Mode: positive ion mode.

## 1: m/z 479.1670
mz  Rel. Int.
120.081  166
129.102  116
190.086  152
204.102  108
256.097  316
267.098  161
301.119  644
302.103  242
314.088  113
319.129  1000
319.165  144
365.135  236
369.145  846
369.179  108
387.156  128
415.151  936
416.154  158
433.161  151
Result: Neutral losses: CH2O2 to 433.161, CH2O2 + H2O to 415.151. Best ion formula, uncertain: C22H27N2O10+. (p = 0.52). Retention 2.9 min.

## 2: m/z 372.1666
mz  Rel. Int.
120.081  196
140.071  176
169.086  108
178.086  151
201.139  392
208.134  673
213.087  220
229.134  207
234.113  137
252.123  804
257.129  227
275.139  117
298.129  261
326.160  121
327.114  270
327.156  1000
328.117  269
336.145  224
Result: Neutral losses: 2 H2O to 336.145, C8H13NO5 to 169.086. Best ion formula, uncertain: C17H26NO8+. A better scan would help confirm this. (p = 0.74). Retention 2.9 min.

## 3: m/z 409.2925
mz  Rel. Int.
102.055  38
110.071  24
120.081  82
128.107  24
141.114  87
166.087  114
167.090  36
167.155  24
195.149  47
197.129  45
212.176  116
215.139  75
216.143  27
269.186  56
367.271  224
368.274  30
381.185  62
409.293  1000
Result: Tentatively leupeptin, CC(=O)NC(CC(C)C)C(=O)NC(CC(C)C)C(=O)NC(C=O)CCCNC(=N)N or a related isomer (C20H38N6O4, [M+H-H2O]+). This ion alone may not settle the call. (p = 0.50). Retention 2.9 min.

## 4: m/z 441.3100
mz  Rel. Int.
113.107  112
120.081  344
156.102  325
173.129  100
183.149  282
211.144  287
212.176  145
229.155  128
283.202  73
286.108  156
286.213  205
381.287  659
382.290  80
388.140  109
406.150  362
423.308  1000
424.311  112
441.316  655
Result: Fragments with one fitting formula: 173.129 C8H17N2O2+, 156.102 C8H14NO2+, 120.081 C8H10N+, 113.107 C6H13N2+. Possible markers: 120.081 (phenylalanine immonium). Retention 3.0 min.

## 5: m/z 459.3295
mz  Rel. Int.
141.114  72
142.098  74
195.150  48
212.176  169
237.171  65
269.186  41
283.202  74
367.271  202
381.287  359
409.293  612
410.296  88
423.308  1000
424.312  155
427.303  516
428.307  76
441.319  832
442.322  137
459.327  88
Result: Neutral losses: H2O to 441.319, CH4O to 427.303, 2 H2O to 423.308. Best ion formula, uncertain: C21H43N6O5+. This ion alone may not settle the call. (p = 0.82). Retention 3.0 min.

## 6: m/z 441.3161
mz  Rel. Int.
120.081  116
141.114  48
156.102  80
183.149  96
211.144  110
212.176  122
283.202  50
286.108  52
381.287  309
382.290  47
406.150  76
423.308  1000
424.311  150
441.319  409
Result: Fragments with one fitting formula: 156.102 C8H14NO2+, 120.081 C8H10N+. Ranked ion formulas (unconfirmed): C20H45N2O8+ (53% of fragment height). Retention 3.0 min.

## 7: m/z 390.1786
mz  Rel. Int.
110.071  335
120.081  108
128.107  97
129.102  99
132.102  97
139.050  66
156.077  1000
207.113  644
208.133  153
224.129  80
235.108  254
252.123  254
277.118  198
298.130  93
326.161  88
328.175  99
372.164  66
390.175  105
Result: Tentatively NC(CO)C(=O)NC(Cc1ccccc1)C(=O)NC(Cc1cnc[nH]1)C(=O)O or a related isomer (C18H23N5O5, [M+H]+). Likely class: Polypeptides. (p = 0.52). Retention 3.0 min.
Structure candidates for C18H23N5O5 [M+H]+, most likely first: NC(CO)C(=O)NC(Cc1ccccc1)C(=O)NC(Cc1cnc[nH]1)C(=O)O: 33% | CC(N)C(=O)NC(Cc1ccc(O)cc1)C(=O)NC(Cc1cnc[nH]1)C(=O)O: 3% | none of these: 64%

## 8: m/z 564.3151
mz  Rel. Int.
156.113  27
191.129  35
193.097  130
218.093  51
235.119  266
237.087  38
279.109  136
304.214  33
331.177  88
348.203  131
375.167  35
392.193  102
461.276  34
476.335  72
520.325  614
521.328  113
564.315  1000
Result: Neutral losses: CO2 to 520.325. Best ion formula, uncertain: C26H42N7O7+. (p = 0.61). Retention 3.0 min.

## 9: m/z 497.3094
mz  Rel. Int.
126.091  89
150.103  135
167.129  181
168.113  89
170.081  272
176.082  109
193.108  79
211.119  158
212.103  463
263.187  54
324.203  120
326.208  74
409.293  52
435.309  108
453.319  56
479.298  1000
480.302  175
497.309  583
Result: Neutral losses: H2O to 479.298. Best ion formula, uncertain: C23H41N6O6+. (p = 0.77). Retention 3.0 min.

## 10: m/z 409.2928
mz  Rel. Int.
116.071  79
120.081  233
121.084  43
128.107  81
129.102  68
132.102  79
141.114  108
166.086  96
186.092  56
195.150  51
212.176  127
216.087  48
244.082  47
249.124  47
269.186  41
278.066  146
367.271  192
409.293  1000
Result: Ion formula C20H37N6O3+; adduct and structure open. A better scan would help confirm this. (p = 0.92). Retention 3.0 min.
Structure candidates for C20H38N6O4 [M+H-H2O]+, most likely first: leupeptin, CC(=O)NC(CC(C)C)C(=O)NC(CC(C)C)C(=O)NC(C=O)CCCNC(=N)N: 23% | none of these: 77%

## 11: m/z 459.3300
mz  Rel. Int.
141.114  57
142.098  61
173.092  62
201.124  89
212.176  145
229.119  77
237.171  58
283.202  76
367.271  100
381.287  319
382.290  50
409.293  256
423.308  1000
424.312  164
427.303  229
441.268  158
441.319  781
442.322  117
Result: Neutral losses: H2O to 441.319, CH4O to 427.303, 2 H2O to 423.308. Best ion formula, uncertain: C21H43N6O5+. This ion alone may not settle the call. (p = 0.75). Retention 3.1 min.

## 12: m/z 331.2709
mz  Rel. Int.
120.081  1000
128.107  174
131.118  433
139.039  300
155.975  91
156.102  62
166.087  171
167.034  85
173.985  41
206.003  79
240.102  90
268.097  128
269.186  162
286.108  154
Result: Fragments with one fitting formula: 156.102 C8H14NO2+, 131.118 C6H15N2O+, 128.107 C7H14NO+, 120.081 C8H10N+. Possible markers: 120.081 (phenylalanine immonium). Ranked ion formulas (unconfirmed): C16H35N4O3+ (58% of fragment height). Retention 3.1 min.

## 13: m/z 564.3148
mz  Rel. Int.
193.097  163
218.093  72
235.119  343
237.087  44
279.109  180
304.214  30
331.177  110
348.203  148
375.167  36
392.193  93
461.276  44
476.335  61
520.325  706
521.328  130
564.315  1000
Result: Neutral losses: CO2 to 520.325. Best ion formula, uncertain: C26H42N7O7+. (p = 0.61). Retention 3.1 min.

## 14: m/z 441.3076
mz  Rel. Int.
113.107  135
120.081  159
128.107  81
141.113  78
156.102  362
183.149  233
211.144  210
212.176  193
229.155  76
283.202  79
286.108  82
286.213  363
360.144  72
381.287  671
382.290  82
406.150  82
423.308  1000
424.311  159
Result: Neutral losses: C2H4O2 to 381.287. Best ion formula, uncertain: C22H41N4O5+. (p = 0.77). Retention 3.1 min.

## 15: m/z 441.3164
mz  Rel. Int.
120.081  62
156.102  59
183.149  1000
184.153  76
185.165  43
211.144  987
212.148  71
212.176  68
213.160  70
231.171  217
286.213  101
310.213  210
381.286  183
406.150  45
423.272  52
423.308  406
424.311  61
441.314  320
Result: Tentatively Leupeptin Pr-LL, CCC(=O)NC(CC(C)C)C(=O)NC(CC(C)C)C(=O)NC(C=O)CCCNC(=N)N or a related isomer (C21H40N6O4, [M+H]+). A better scan would help confirm this. (p = 0.67). Retention 3.1 min.
Structure candidates for C21H40N6O4 [M+H]+, most likely first: Leupeptin Pr-LL, CCC(=O)NC(CC(C)C)C(=O)NC(CC(C)C)C(=O)NC(C=O)CCCNC(=N)N: 67% | CCCCC(NC(=O)CC)C(=O)NC(CCCC)C(=O)NC(C=O)CCCNC(=N)N: 3% | none of these: 30%

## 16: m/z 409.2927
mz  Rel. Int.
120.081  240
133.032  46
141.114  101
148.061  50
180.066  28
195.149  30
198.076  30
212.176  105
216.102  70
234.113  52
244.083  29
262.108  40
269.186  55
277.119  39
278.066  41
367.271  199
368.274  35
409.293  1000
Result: Ion formula C20H37N6O3+; adduct and structure open. A better scan would help confirm this. (p = 0.94). Retention 3.1 min.
Structure candidates for C20H38N6O4 [M+H-H2O]+, most likely first: leupeptin, CC(=O)NC(CC(C)C)C(=O)NC(CC(C)C)C(=O)NC(C=O)CCCNC(=N)N: 23% | none of these: 77%

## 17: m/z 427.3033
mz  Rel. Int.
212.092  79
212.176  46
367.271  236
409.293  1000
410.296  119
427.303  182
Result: Neutral losses: H2O to 409.293. [M+H]+ of C20H38N6O4; probably leupeptin, CC(=O)NC(CC(C)C)C(=O)NC(CC(C)C)C(=O)NC(C=O)CCCNC(=N)N or a near isomer. (p = 0.86). Retention 3.1 min.
Structure candidates for C20H38N6O4 [M+H]+, most likely first: leupeptin, CC(=O)NC(CC(C)C)C(=O)NC(CC(C)C)C(=O)NC(C=O)CCCNC(=N)N: 86% | Acetyl-leucyl-isoleucyl-argininal, CCC(C)C(NC(=O)C(CC(C)C)NC(C)=O)C(=O)NC(C=O)CCCNC(=N)N: 4% | none of these: 10%

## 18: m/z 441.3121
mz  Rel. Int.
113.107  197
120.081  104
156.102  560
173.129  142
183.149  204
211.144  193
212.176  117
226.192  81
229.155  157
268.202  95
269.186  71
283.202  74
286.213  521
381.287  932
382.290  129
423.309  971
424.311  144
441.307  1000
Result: Fragments with one fitting formula: 173.129 C8H17N2O2+, 156.102 C8H14NO2+, 120.081 C8H10N+, 113.107 C6H13N2+. Retention 3.2 min.

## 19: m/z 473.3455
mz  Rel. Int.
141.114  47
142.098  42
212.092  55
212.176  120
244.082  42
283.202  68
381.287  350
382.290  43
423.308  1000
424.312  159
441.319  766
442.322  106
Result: Neutral losses: CH4O to 441.319. Retention 3.2 min.

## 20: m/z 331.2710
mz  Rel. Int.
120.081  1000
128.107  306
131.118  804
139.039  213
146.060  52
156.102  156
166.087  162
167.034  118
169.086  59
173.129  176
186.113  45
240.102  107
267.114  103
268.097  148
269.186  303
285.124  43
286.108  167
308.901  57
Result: Fragments with one fitting formula: 173.129 C8H17N2O2+, 156.102 C8H14NO2+, 131.118 C6H15N2O+, 128.107 C7H14NO+, 120.081 C8H10N+. Possible markers: 120.081 (phenylalanine immonium). Ranked ion formulas (unconfirmed): C16H35N4O3+ (60% of fragment height). Retention 3.2 min.

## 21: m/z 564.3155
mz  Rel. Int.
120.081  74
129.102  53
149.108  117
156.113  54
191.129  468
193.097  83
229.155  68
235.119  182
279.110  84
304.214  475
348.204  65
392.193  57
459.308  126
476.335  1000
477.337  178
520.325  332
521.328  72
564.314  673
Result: Neutral losses: CO2 to 520.325. Fragments with one fitting formula: 156.113 C7H14N3O+, 149.108 C9H13N2+, 120.081 C8H10N+. Retention 3.2 min.

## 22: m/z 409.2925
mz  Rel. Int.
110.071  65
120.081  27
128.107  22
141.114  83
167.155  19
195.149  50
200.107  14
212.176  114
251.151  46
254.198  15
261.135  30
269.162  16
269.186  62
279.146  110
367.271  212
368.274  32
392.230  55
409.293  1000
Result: Ion formula C20H37N6O3+; adduct and structure open. (p = 0.96). Retention 3.2 min.
Structure candidates for C20H38N6O4 [M+H-H2O]+, most likely first: leupeptin, CC(=O)NC(CC(C)C)C(=O)NC(CC(C)C)C(=O)NC(C=O)CCCNC(=N)N: 29% | none of these: 71%

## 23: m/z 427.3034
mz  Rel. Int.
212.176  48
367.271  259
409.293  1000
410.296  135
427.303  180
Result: Neutral losses: H2O to 409.293. [M+H]+ of C20H38N6O4; probably leupeptin, CC(=O)NC(CC(C)C)C(=O)NC(CC(C)C)C(=O)NC(C=O)CCCNC(=N)N or a near isomer. (p = 0.86). Retention 3.2 min.
Structure candidates for C20H38N6O4 [M+H]+, most likely first: leupeptin, CC(=O)NC(CC(C)C)C(=O)NC(CC(C)C)C(=O)NC(C=O)CCCNC(=N)N: 86% | Acetyl-leucyl-isoleucyl-argininal, CCC(C)C(NC(=O)C(CC(C)C)NC(C)=O)C(=O)NC(C=O)CCCNC(=N)N: 4% | none of these: 10%

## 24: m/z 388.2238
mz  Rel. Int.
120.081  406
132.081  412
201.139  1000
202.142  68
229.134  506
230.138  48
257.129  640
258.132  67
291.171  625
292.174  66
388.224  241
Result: Likely formula C21H29N3O4 ([M+H]+, ion C21H30N3O4+). Likely class: Carboxylic acids and derivatives. (p = 0.87). Retention 3.4 min.

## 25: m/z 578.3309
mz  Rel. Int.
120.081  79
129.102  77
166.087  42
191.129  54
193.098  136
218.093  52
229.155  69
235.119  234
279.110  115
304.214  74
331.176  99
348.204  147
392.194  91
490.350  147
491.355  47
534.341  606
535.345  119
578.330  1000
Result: Neutral losses: CO2 to 534.341. Fragments with one fitting formula: 120.081 C8H10N+. Retention 3.4 min.

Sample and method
Source: Streptomyces sp. BK038
Acquired on: Q Exactive
Extract: methanol-water (1:1)
Medium: R2A
Material: culture supernatant
Strain: Streptomyces sp. BK038
Method: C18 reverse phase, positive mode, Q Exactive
Title: Populus trees 153 microbial isolates
